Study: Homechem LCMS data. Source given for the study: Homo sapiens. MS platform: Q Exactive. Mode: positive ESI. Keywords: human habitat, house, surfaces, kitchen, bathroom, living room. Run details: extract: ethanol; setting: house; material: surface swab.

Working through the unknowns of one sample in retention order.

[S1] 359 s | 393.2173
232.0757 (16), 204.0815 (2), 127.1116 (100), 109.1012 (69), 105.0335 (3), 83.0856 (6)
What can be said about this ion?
Ion C24H29N2O3+, likely [M+NH4]+ of C24H25NO3; structure open. Likely class: Benzene and substituted derivatives. Estimated probability 0.77.
Annotated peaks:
  83.0856 C6H11+
  109.1012 C8H13+
  127.1116 C8H15O+
  232.0757 C16H10NO+

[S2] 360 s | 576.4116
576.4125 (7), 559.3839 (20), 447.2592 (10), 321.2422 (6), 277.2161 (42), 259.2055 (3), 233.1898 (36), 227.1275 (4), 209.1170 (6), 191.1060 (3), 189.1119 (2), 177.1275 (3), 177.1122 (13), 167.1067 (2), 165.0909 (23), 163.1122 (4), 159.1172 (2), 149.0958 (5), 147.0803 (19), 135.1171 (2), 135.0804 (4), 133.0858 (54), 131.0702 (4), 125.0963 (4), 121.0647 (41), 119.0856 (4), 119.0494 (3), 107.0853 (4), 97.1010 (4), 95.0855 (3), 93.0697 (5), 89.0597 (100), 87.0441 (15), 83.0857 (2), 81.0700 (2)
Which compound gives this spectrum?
Tentatively Anapoe-X-114, CC(C)(C)CC(C)(C)c1ccc(OCCOCCOCCOCCOCCOCCOCCOCCO)cc1 (C30H54O9, [M+NH4]+). Estimated probability 0.52.
Ranked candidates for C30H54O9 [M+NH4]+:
  Anapoe-X-114, CC(C)(C)CC(C)(C)c1ccc(OCCOCCOCCOCCOCCOCCOCCOCCO)cc1: 0.52
  CCCCCCCCc1ccc(OCCOCCOCCOCCOCCOCCOCCOCCO)cc1: 0.11
  none of these: 0.37
Annotated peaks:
  87.0441 C4H7O2+
  89.0597 C4H9O2+
  93.0697 C7H9+
  121.0647 C8H9O+
  131.0702 C6H11O3+
  133.0858 C6H13O3+
  147.0803 C10H11O+
  149.0958 C10H13O+
  163.1122 C11H15O+
  165.0909 C10H13O2+
  177.1122 C8H17O4+
  209.1170 C12H17O3+
  233.1898 C16H25O+
  277.2161 C18H29O2+
  447.2592 C22H39O9+
  559.3839 C30H55O9+ (loss of NH3)
  576.4125 precursor

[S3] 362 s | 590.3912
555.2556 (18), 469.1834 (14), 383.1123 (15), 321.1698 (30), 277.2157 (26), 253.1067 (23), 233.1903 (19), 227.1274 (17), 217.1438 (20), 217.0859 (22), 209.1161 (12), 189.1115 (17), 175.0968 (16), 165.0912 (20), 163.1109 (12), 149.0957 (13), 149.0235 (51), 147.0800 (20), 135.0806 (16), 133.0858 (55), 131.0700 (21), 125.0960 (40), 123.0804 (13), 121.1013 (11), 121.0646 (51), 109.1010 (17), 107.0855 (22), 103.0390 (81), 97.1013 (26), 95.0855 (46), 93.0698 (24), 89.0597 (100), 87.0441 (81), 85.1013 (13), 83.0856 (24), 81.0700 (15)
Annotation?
Ion C30H56NO10+, likely [M+NH4]+ of C30H52O10; structure open. This scan alone may not settle the call. Estimated probability 0.79.
Ranked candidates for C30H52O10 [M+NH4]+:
  CC(C)(C)CC(C)(C)c1ccc(OCCOCCOCCOCCOCCOCCOCCOCC(=O)O)cc1 (in silico): 0.13
  CCCCCCCCc1ccc(OCCOCCOCCOCCOCCOCCOCCOCC(=O)O)cc1: 0.05
  none of these: 0.82
Annotated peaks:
  81.0700 C6H9+
  83.0856 C6H11+
  85.1013 C6H13+
  87.0441 C4H7O2+
  89.0597 C4H9O2+
  93.0698 C7H9+
  95.0855 C7H11+
  97.1013 C7H13+
  103.0390 C4H7O3+
  107.0855 C8H11+
  109.1010 C8H13+
  121.0646 C8H9O+
  121.1013 C9H13+
  123.0804 C8H11O+
  131.0700 C6H11O3+
  133.0858 C6H13O3+
  147.0800 C10H11O+
  149.0235 C8H5O3+
  149.0957 C10H13O+
  163.1109 C11H15O+
  165.0912 C10H13O2+
  175.0968 C8H15O4+
  189.1115 C9H17O4+
  209.1161 C12H17O3+
  217.0859 C13H13O3+
  217.1438 C11H21O4+
  227.1274 C12H19O4+
  233.1903 C16H25O+
  253.1067 C13H17O5+
  277.2157 C18H29O2+
  321.1698 C18H25O5+

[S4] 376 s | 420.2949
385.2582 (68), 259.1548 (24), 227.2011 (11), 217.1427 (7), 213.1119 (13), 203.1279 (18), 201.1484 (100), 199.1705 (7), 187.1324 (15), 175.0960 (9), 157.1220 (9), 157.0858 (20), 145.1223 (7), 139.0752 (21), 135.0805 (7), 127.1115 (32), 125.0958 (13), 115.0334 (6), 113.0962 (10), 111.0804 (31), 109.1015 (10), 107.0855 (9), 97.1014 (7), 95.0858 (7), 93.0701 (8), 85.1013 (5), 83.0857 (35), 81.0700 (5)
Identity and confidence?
Tentative composition C21H42NO7+.
Annotated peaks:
  81.0700 C6H9+
  83.0857 C6H11+
  85.1013 C6H13+
  93.0701 C7H9+
  95.0858 C7H11+
  97.1014 C7H13+
  107.0855 C8H11+
  109.1015 C8H13+
  111.0804 C7H11O+
  113.0962 C7H13O+
  127.1115 C8H15O+
  139.0752 C8H11O2+
  145.1223 C8H17O2+
  157.0858 C8H13O3+
  157.1220 C9H17O2+
  175.0960 C8H15O4+
  187.1324 C10H19O3+
  201.1484 C11H21O3+
  203.1279 C10H19O4+
  213.1119 C11H17O4+
  217.1427 C11H21O4+
  227.2011 C14H27O2+
  259.1548 C13H23O5+
  385.2582 C21H37O6+ (loss of H2O + NH3)

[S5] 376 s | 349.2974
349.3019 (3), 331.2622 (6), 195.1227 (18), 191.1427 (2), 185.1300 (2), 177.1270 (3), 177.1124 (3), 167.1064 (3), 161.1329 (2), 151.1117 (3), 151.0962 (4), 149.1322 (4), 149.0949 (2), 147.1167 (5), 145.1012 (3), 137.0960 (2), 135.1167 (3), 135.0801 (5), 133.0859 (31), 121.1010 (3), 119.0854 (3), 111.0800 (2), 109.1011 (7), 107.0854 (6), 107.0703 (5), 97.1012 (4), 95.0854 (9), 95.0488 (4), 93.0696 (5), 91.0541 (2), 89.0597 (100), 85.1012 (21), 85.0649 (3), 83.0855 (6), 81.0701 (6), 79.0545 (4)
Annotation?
Fragments with one fitting formula: 133.0859 C6H13O3+, 109.1011 C8H13+, 107.0854 C8H11+, 107.0703 C4H11O3+, 95.0854 C7H11+, 93.0696 C7H9+, 89.0597 C4H9O2+, 85.1012 C6H13+, 83.0855 C6H11+, 81.0701 C6H9+. Possible markers: 133.0859 (polyethylene glycol unit), 89.0597 (polyethylene glycol unit).

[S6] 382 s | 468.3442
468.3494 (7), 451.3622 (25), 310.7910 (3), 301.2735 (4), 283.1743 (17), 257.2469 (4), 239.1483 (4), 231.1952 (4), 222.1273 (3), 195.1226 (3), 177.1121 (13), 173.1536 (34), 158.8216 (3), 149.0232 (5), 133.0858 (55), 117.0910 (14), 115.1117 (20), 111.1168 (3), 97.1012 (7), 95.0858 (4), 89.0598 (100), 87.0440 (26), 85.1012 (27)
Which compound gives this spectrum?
Ranked ion formulas (unconfirmed): C23H51NO6P+ (score 0.45, explains 83%). Fragments with one fitting formula: 173.1536 C10H21O2+, 133.0858 C6H13O3+, 117.0910 C6H13O2+, 115.1117 C7H15O+, 97.1012 C7H13+, 89.0598 C4H9O2+, 87.0440 C4H7O2+, 85.1012 C6H13+. Possible markers: 133.0858 (polyethylene glycol unit), 89.0598 (polyethylene glycol unit).

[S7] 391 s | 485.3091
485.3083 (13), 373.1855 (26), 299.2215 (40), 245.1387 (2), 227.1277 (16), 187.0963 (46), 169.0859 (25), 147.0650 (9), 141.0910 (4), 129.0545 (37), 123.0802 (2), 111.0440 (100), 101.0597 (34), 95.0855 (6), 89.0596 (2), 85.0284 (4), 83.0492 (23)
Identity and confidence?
Ranked ion formulas (unconfirmed): C26H45O8+ (score 0.27, explains 100%); C24H46NaO8+ (score 0.09, explains 93%). Fragments with one fitting formula: 129.0545 C6H9O3+, 111.0440 C6H7O2+, 101.0597 C5H9O2+, 95.0855 C7H11+, 83.0492 C5H7O+.

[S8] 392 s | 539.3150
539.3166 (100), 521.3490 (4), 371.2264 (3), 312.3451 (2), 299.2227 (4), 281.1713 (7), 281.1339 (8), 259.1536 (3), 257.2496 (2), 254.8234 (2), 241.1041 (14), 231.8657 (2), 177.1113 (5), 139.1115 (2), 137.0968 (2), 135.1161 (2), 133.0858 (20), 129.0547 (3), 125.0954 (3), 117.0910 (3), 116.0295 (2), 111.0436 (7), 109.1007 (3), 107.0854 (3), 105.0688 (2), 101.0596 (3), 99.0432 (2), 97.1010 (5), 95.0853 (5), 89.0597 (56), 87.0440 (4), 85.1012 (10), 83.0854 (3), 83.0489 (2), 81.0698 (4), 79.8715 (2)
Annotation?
Ranked ion formulas (unconfirmed): C28H47N2O6S+ (score 0.45, explains 91%). Fragments with one fitting formula: 133.0858 C6H13O3+, 129.0547 C6H9O3+, 117.0910 C6H13O2+, 109.1007 C8H13+, 101.0596 C5H9O2+, 97.1010 C7H13+, 95.0853 C7H11+, 89.0597 C4H9O2+, 87.0440 C4H7O2+, 85.1012 C6H13+, 83.0854 C6H11+, 81.0698 C6H9+. Possible markers: 133.0858 (polyethylene glycol unit), 89.0597 (polyethylene glycol unit).

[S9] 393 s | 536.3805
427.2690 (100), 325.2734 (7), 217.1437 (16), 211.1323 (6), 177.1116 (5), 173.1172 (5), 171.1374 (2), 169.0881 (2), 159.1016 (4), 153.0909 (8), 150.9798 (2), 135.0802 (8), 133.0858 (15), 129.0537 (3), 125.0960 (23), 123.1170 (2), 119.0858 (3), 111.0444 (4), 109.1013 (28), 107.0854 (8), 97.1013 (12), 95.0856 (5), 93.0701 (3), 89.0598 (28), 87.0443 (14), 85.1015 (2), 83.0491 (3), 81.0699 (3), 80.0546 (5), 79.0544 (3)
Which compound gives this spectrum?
Ranked ion formulas (unconfirmed): C27H54NO9+ (score 0.23, explains 82%). Fragments with one fitting formula: 173.1172 C9H17O3+, 133.0858 C6H13O3+, 109.1013 C8H13+, 107.0854 C8H11+, 97.1013 C7H13+, 89.0598 C4H9O2+, 87.0443 C4H7O2+. Possible markers: 89.0598 (polyethylene glycol unit).

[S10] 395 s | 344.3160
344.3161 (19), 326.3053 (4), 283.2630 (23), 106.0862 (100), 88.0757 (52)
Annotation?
[M+H]+ of C20H41NO3; probably N,N-bis(2-hydroxyethyl)hexadecanamide, CCCCCCCCCCCCCCCC(=O)N(CCO)CCO or a near isomer. Likely class: Fatty Acyls. Estimated probability 0.78.
Ranked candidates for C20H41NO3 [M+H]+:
  N,N-bis(2-hydroxyethyl)hexadecanamide, CCCCCCCCCCCCCCCC(=O)N(CCO)CCO: 0.78
  none of these: 0.22
Annotated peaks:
  88.0757 C4H10NO+
  106.0862 C4H12NO2+
  283.2630 C18H35O2+ (loss of C2H7NO)
  326.3053 C20H40NO2+ (loss of H2O)
  344.3161 precursor

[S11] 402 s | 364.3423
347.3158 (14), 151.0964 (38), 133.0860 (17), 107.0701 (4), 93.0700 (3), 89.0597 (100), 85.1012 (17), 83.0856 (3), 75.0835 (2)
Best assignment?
Tentatively 2-[2-(2-tetradecoxyethoxy)ethoxy]ethanol, CCCCCCCCCCCCCCOCCOCCOCCO or a related isomer (C20H42O4, [M+NH4]+). Likely class: Organooxygen compounds. Estimated probability 0.61.
Ranked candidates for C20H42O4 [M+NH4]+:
  2-[2-(2-tetradecoxyethoxy)ethoxy]ethanol, CCCCCCCCCCCCCCOCCOCCOCCO: 0.61
  none of these: 0.39
Annotated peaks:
  85.1012 C6H13+
  151.0964 C6H15O4+
  347.3158 C20H43O4+ (loss of NH3)

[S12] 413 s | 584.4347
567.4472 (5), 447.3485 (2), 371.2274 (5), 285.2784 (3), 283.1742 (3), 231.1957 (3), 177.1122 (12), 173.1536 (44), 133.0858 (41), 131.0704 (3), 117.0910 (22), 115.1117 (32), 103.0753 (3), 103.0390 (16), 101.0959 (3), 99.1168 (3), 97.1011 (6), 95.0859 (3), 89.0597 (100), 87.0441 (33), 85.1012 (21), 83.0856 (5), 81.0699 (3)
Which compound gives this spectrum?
Ion C29H62NO10+, likely [M+NH4]+ of C29H58O10; structure open. This scan alone may not settle the call. Estimated probability 0.80.
Ranked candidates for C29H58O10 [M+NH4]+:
  CCCCCCCCCCCOCCOCCOCCOCCOCCOCCOCCOCCC(=O)OC (in silico): 0.07
  CCCCCCCCCCCOCCOCCOCCOCCOCCOCCOCCOCCOC(C)=O (in silico): 0.05
  none of these: 0.88
Annotated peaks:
  83.0856 C6H11+
  85.1012 C6H13+
  87.0441 C4H7O2+
  89.0597 C4H9O2+
  97.1011 C7H13+
  103.0390 C4H7O3+
  115.1117 C7H15O+
  117.0910 C6H13O2+
  133.0858 C6H13O3+
  173.1536 C10H21O2+
  177.1122 C8H17O4+
  371.2274 C16H35O9+

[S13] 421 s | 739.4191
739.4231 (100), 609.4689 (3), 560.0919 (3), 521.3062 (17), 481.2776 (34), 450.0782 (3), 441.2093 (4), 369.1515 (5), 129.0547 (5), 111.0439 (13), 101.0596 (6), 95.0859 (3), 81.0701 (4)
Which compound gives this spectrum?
Fragments with one fitting formula: 129.0547 C6H9O3+, 111.0439 C6H7O2+, 101.0596 C5H9O2+, 95.0859 C7H11+, 81.0701 C6H9+.

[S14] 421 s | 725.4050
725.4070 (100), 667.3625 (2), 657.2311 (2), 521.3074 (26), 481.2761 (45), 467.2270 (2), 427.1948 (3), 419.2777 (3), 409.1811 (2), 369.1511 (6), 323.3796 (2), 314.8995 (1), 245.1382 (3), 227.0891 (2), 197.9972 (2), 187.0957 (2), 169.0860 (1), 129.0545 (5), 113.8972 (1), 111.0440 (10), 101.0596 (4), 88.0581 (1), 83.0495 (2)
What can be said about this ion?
Ion C36H62NaO13+, likely [M+Na]+ of C36H62O13; structure open. This ion alone may not settle the call. Estimated probability 0.84.
Annotated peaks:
  101.0596 C5H9O2+
  111.0440 C6H7O2+
  129.0545 C6H9O3+
  187.0957 C9H15O4+
  227.0891 C9H16NaO5+
  245.1382 C12H21O5+
  369.1511 C16H26NaO8+
  409.1811 C19H30NaO8+
  481.2761 C24H42NaO8+
  521.3074 C27H46NaO8+
  725.4070 precursor

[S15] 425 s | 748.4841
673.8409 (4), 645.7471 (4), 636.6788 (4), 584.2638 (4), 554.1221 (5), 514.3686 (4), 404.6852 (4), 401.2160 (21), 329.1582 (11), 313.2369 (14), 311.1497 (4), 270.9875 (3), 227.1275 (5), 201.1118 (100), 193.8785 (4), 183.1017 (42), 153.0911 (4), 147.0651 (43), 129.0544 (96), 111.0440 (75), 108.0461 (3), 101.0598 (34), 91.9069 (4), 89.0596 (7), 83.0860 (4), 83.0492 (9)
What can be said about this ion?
Ion C38H70NO13+, likely [M+NH4]+ of C38H66O13; structure open. Estimated probability 0.79.
Annotated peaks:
  83.0492 C5H7O+
  89.0596 C4H9O2+
  101.0598 C5H9O2+
  111.0440 C6H7O2+
  129.0544 C6H9O3+
  147.0651 C6H11O4+
  153.0911 C9H13O2+
  183.1017 C10H15O3+
  201.1118 C10H17O4+
  227.1275 C12H19O4+
  311.1497 C16H23O6+
  313.2369 C18H33O4+
  329.1582 C16H25O7+
  401.2160 C20H33O8+

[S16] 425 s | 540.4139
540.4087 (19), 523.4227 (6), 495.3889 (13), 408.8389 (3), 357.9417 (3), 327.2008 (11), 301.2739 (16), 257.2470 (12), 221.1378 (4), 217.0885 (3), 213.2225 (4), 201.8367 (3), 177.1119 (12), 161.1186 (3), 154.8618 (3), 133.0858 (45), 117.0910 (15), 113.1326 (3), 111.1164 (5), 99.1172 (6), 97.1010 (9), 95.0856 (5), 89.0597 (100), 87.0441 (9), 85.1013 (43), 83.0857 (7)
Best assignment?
Fragments with one fitting formula: 133.0858 C6H13O3+, 117.0910 C6H13O2+, 99.1172 C7H15+, 97.1010 C7H13+, 89.0597 C4H9O2+, 87.0441 C4H7O2+, 85.1013 C6H13+, 83.0857 C6H11+. Possible markers: 133.0858 (polyethylene glycol unit), 89.0597 (polyethylene glycol unit).
